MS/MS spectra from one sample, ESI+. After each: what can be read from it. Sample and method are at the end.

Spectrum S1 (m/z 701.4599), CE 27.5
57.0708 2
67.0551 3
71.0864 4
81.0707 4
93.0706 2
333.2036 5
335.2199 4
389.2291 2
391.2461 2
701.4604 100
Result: By mass alone: 93.0706 C7H9+. No formula scored well. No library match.

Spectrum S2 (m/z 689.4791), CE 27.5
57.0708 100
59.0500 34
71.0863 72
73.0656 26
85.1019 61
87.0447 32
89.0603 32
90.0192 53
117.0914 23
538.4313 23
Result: By mass alone: 117.0914 C6H13O2+, 89.0603 C4H9O2+, 87.0447 C4H7O2+, 85.1019 C6H13+. Possible markers: 89.0603 (polyethylene glycol unit). No formula scored well. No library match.

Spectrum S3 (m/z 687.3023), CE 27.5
237.1388 11 C16H17N2+
238.1461 7
265.1332 9 C17H17N2O+
325.1543 7 C19H21N2O3+
525.2537 6 C36H33N2O2+ (CH10N2O7 lost)
609.2733 9
627.2820 25 C35H39N4O7+ (C2H4O2 lost)
637.2668 6 C36H37N4O7+ (CH6O2 lost)
655.2766 100 C36H39N4O8+ (CH4O lost)
687.2980 6 precursor
Result: C37H43N4O9+; most likely C37H42N4O9 as [M+H]+. No structure assigned. Likely class: Tetrapyrroles and derivatives. Confidence 0.82.

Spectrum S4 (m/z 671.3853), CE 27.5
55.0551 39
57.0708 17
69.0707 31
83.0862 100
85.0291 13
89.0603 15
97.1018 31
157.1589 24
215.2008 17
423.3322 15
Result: By mass alone: 157.1589 C10H21O+, 97.1018 C7H13+, 89.0603 C4H9O2+, 85.0291 C4H5O2+, 83.0862 C6H11+. No formula scored well. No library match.

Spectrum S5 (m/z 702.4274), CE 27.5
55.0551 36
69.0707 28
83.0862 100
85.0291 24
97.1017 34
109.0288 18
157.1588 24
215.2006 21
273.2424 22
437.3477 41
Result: By mass alone: 157.1588 C10H21O+, 109.0288 C6H5O2+, 97.1017 C7H13+, 85.0291 C4H5O2+, 83.0862 C6H11+. No formula scored well. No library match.

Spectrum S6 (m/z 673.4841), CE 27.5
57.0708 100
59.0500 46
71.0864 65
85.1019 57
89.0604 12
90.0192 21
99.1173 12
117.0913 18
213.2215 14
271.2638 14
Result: By mass alone: 117.0913 C6H13O2+, 99.1173 C7H15+, 89.0604 C4H9O2+, 85.1019 C6H13+. No formula scored well. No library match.

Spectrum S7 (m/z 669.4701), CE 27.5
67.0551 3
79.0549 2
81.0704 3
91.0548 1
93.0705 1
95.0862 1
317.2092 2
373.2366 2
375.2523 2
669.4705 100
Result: By mass alone: 95.0862 C7H11+, 93.0705 C7H9+, 91.0548 C7H7+, 81.0704 C6H9+, 79.0549 C6H7+. Possible markers: 91.0548 (benzyl or tropylium). No formula scored well. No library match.

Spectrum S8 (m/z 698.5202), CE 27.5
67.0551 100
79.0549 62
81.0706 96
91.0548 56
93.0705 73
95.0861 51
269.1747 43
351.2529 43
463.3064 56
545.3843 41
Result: By mass alone: 95.0861 C7H11+, 93.0705 C7H9+, 91.0548 C7H7+, 81.0706 C6H9+, 79.0549 C6H7+. Possible markers: 91.0548 (benzyl or tropylium). No formula scored well. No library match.

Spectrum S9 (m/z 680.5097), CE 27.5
55.0551 37 C4H7+
67.0551 100 C5H7+
79.0550 65 C6H7+
81.0706 80 C6H9+
91.0549 67 C7H7+
93.0705 68 C7H9+
95.0862 60 C7H11+
105.0704 55 C8H9+
107.0860 41 C8H11+
119.0860 38 C9H11+
Result: Ion formula probably C39H70NO8+.

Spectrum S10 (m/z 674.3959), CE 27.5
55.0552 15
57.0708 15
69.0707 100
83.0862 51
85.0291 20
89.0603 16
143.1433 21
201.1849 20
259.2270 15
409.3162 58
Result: By mass alone: 143.1433 C9H19O+, 89.0603 C4H9O2+, 85.0291 C4H5O2+, 83.0862 C6H11+. Possible markers: 89.0603 (polyethylene glycol unit). No formula scored well. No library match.

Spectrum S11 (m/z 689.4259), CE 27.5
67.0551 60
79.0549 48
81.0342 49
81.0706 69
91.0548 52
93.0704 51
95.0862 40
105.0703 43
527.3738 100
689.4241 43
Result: Mass differences fit C6H10O5 to 527.3738. By mass alone: 105.0703 C8H9+, 95.0862 C7H11+, 93.0704 C7H9+, 91.0548 C7H7+, 81.0706 C6H9+, 81.0342 C5H5O+, 79.0549 C6H7+. Possible markers: 91.0548 (benzyl or tropylium). No formula scored well. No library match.

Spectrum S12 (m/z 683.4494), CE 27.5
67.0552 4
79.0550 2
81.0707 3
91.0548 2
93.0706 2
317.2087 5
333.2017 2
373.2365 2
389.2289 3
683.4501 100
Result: By mass alone: 93.0706 C7H9+, 91.0548 C7H7+. Possible markers: 91.0548 (benzyl or tropylium). No formula scored well. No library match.

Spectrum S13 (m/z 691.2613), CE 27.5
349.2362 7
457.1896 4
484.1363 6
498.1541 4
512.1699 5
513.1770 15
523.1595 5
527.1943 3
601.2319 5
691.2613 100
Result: No formula scored well. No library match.

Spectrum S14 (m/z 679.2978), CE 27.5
166.0865 83 C9H12NO2+
204.0658 38 C11H10NO3+
255.0655 59 C15H11O4+
271.0607 40
297.1236 55 C17H17N2O3+
337.1184 95 C19H17N2O4+
464.2201 71
490.1978 100 C27H28N3O6+ (C8H15NO4 lost)
522.2234 69 C28H32N3O7+ (C7H11NO3 lost)
647.2720 46 C34H39N4O9+ (CH4O lost)
Result: Tentatively Hv-NCC-1, COC(=O)C1C(=O)c2c([nH]c(Cc3[nH]c(C=O)c(C)c3CCO)c2C)C1c1[nH]c(CC2NC(=O)C(C(O)CO)=C2C)c(C)c1CCC(=O)O (C35H42N4O10, [M+H]+). Likely class: Tetrapyrroles and derivatives. Confidence 0.57.
Chance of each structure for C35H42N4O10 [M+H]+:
Hv-NCC-1, COC(=O)C1C(=O)c2c([nH]c(Cc3[nH]c(C=O)c(C)c3CCO)c2C)C1c1[nH]c(CC2NC(=O)C(C(O)CO)=C2C)c(C)c1CCC(=O)O 0.57
none of these 0.43

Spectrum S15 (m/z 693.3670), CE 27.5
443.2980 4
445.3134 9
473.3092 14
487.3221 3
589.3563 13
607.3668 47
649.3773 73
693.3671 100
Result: Mass differences fit CO2 to 649.3773, C3H2O3 to 607.3668. No formula scored well. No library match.

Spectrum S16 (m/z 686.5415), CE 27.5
57.0708 100 C4H9+
59.0501 57 C3H7O+
71.0864 99 C5H11+
85.1019 98 C6H13+
89.0603 24 C4H9O2+
117.0914 21 C6H13O2+
133.0861 20 C6H13O3+
141.1639 13 C10H21+
199.2061 28 C13H27O+
257.2480 43 C16H33O2+
Result: C35H76NO11+; most likely C35H72O11 as [M+NH4]+. No structure assigned. Likely class: Organooxygen compounds. Confidence 0.88.
Chance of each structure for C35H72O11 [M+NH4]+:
CCCCCCCCCCOCC(C)OCC(C)OCC(C)OCC(C)OCC(C)OCCOCCOCCOCCOCCO (in silico) 0.20
none of these 0.80

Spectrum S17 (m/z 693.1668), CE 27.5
153.0184 4 C7H5O4+
271.0602 100 C15H11O5+
Result: Ion formula probably C31H33O18+. Likely class: Flavonoids. Confidence 0.87.

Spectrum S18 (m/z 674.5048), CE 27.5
57.0708 58 C4H9+
59.0500 17 C3H7O+
71.0863 58 C5H11+
85.1018 54 C6H13+
87.0447 14 C4H7O2+
89.0604 100 C4H9O2+
133.0861 81 C6H13O3+
177.1124 35 C8H17O4+
459.2797 14 C20H43O11+
674.5098 8 precursor
Result: [M+NH4]+ of C33H68O12; a weak lead is CCCCCCCCCCCOCCOCCOCCOCCOCCOCCOCCOCCOCCOCCOCCO or something close to it. Likely class: Organooxygen compounds. Confidence 0.64.
Chance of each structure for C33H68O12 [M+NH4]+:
CCCCCCCCCCCOCCOCCOCCOCCOCCOCCOCCOCCOCCOCCOCCO 0.64
none of these 0.36

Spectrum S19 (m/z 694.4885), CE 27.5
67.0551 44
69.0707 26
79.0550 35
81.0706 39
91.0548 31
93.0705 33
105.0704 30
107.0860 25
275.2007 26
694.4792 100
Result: By mass alone: 107.0860 C8H11+, 105.0704 C8H9+, 93.0705 C7H9+, 91.0548 C7H7+, 81.0706 C6H9+, 79.0550 C6H7+. Possible markers: 91.0548 (benzyl or tropylium). No formula scored well. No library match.

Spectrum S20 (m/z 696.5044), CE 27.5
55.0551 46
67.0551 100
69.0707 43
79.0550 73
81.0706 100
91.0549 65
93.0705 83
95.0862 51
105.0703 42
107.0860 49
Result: By mass alone: 107.0860 C8H11+, 105.0703 C8H9+, 95.0862 C7H11+, 93.0705 C7H9+, 91.0549 C7H7+, 81.0706 C6H9+, 79.0550 C6H7+. Possible markers: 91.0549 (benzyl or tropylium). No formula scored well. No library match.

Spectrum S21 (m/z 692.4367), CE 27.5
118.0654 2 C8H8N+
216.1747 3 C15H22N+
340.2636 4 C23H34NO+
368.2585 12 C24H34NO2+
386.2685 6 C24H36NO3+
444.3483 2 C28H46NO3+
460.3060 2 C27H42NO5+
474.3580 9 C29H48NO4+
530.3842 7 C32H52NO5+ (C6H10O5 lost)
692.4366 100 precursor
Result: Ion formula probably C38H62NO10+. Confidence 0.57.

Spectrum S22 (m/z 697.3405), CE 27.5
61.0293 4 C2H5O2+
73.0292 3 C3H5O2+
81.0707 8 C6H9+
85.0291 5 C4H5O2+
97.0290 4 C5H5O2+
105.0703 4 C8H9+
147.1169 8 C11H15+
269.1234 5 C10H21O8+
469.2008 18
697.3398 100 precursor
Result: Ion formula probably C33H54NaO14+. Confidence 0.64.

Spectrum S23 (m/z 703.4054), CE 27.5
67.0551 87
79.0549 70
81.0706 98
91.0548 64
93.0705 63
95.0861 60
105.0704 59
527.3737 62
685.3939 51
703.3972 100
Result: Mass differences fit H2O to 685.3939, C6H8O6 to 527.3737. By mass alone: 105.0704 C8H9+, 95.0861 C7H11+, 93.0705 C7H9+, 91.0548 C7H7+, 81.0706 C6H9+, 79.0549 C6H7+. Possible markers: 91.0548 (benzyl or tropylium). No formula scored well. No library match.

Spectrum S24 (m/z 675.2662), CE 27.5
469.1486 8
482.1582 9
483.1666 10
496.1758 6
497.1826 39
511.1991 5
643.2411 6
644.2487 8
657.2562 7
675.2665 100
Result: Mass differences fit H2O to 657.2562, CH4O to 643.2411. Ranked ion formulas (unconfirmed): C35H39N4O10+ 0.26. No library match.

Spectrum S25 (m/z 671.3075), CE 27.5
453.2300 8 C28H29N4O2+
477.2318 3 C35H29N2+ (C2H14N2O8 lost)
497.2542 4
512.2773 3 C28H38N3O6+ (C9H5NO2 lost)
525.2482 3
538.2568 3
540.2736 8
551.2659 3
639.2819 7 C36H39N4O7+ (CH4O lost)
671.3073 100 precursor
Result: C37H43N4O8+; most likely C37H42N4O8 as [M+H]+. No structure assigned. Confidence 0.82.
Chance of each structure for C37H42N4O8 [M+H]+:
CCC1c2cc3[nH]c(c(C(=O)C(=O)OC)c4nc(cc5[nH]c(cc(n2)C1C)c(C(C)=O)c5C)C(C)C4CCC(=O)OC)c(C(=O)OC)c3C 0.11
CCc1c(C(=O)OC)c2[nH]c1cc1nc(cc3[nH]c(cc4nc(c2CC(=O)OC)C(CCC(=O)OC)C4C)c(C)c3C=O)C(=O)C1(C)CC 0.08
none of these 0.81

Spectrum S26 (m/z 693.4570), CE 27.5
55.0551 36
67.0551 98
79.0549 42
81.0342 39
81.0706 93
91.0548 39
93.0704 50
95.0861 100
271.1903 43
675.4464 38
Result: Mass differences fit H2O to 675.4464. By mass alone: 95.0861 C7H11+, 93.0704 C7H9+, 91.0548 C7H7+, 81.0706 C6H9+, 81.0342 C5H5O+, 79.0549 C6H7+. Possible markers: 91.0548 (benzyl or tropylium). No formula scored well. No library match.

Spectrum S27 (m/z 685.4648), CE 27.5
57.0708 3 C4H9+
67.0552 3 C5H7+
71.0863 3 C5H11+
81.0707 3 C6H9+
93.0705 3 C7H9+
317.2089 8 C18H30NaO3+
335.2203 4 C18H32NaO4+
373.2359 3 C21H34NaO4+
391.2461 3 C21H36NaO5+
685.4666 100 precursor
Result: C39H66NaO8+; most likely C39H66O8 as [M+Na]+. No structure assigned. Confidence 0.79.

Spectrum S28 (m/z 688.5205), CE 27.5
57.0708 100 C4H9+
59.0501 30 C3H7O+
71.0864 96 C5H11+
85.1019 90 C6H13+
89.0604 75 C4H9O2+
133.0862 65 C6H13O3+
141.1640 12 C10H21+
177.1124 30 C8H17O4+
199.2059 28 C13H27O+
415.2539 18 C18H39O10+
Result: [M+NH4]+ of C34H70O12; a weak lead is CCCCCCCCCCCCOCCOCCOCCOCCOCCOCCOCCOCCOCCOCCOCCO or something close to it. Likely class: Organooxygen compounds. Confidence 0.54.
Chance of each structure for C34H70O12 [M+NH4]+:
CCCCCCCCCCCCOCCOCCOCCOCCOCCOCCOCCOCCOCCOCCOCCO 0.54
none of these 0.46

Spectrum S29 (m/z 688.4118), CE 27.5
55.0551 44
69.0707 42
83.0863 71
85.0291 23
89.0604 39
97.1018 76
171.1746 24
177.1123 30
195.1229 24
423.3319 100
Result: By mass alone: 171.1746 C11H23O+, 97.1018 C7H13+, 89.0604 C4H9O2+, 85.0291 C4H5O2+, 83.0863 C6H11+. Possible markers: 89.0604 (polyethylene glycol unit). Ranked ion formulas (unconfirmed): C31H62NO15+ 0.31. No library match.

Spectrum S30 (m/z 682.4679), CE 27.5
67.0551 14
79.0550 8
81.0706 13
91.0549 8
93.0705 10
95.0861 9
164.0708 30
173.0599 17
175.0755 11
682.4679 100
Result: By mass alone: 95.0861 C7H11+, 93.0705 C7H9+, 91.0549 C7H7+, 81.0706 C6H9+. Possible markers: 91.0549 (benzyl or tropylium). No formula scored well. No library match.

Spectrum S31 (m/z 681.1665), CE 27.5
258.0526 13 C14H10O5+•
286.0472 34 C15H10O6+•
301.0706 100 C16H13O6+
Result: [M+H]+ of C30H32O18; a weak lead is Chrysoeriol 7-O-(6''-malonyl-apiosyl-glucoside), COc1cc(-c2cc(=O)c3c(O)cc(OC4OC(COC(=O)CC(=O)O)C(O)C(O)C4OC4OCC(O)(CO)C4O)cc3o2)ccc1O or something close to it. Likely class: Flavonoids. Confidence 0.52.
Chance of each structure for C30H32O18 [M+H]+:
Chrysoeriol 7-O-(6''-malonyl-apiosyl-glucoside), COc1cc(-c2cc(=O)c3c(O)cc(OC4OC(COC(=O)CC(=O)O)C(O)C(O)C4OC4OCC(O)(CO)C4O)cc3o2)ccc1O 0.14
none of these 0.86

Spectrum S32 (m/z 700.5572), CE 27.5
57.0708 100 C4H9+
59.0500 38 C3H7O+
71.0863 71 C5H11+
85.1019 61 C6H13+
89.0603 16 C4H9O2+
99.1174 14 C7H15+
117.0914 19 C6H13O2+
133.0861 15 C6H13O3+
213.2214 23 C14H29O+
271.2632 32 C17H35O2+
Result: C36H78NO11+; most likely C36H74O11 as [M+NH4]+. No structure assigned. Confidence 0.94.
Chance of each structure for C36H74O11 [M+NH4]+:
CCCCCCCCCCCCOCC(C)OCC(C)OCC(C)OCC(C)OCCOCCOCCOCCOCCOCCO 0.30
none of these 0.70

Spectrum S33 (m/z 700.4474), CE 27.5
57.0708 40 C4H9+
71.0864 35 C5H11+
81.0706 20 C6H9+
85.0291 18 C4H5O2+
85.1019 20 C6H13+
95.0861 26 C7H11+
267.2686 19 C18H35O+
341.3051 100 C21H41O3+
359.3155 43 C21H43O4+
700.4478 50 precursor
Result: Ion formula probably C33H66NO14+.

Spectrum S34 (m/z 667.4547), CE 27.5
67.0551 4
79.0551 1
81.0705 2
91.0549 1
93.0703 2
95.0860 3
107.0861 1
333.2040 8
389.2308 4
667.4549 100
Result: By mass alone: 107.0861 C8H11+, 95.0860 C7H11+, 93.0703 C7H9+, 91.0549 C7H7+, 81.0705 C6H9+. No formula scored well. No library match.

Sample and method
Source given for the study: Erythrina variegata
Acquired on: Q Exactive
Project: Reference metabolome of Erythrina variegata, several tissues, redundant spectra removed
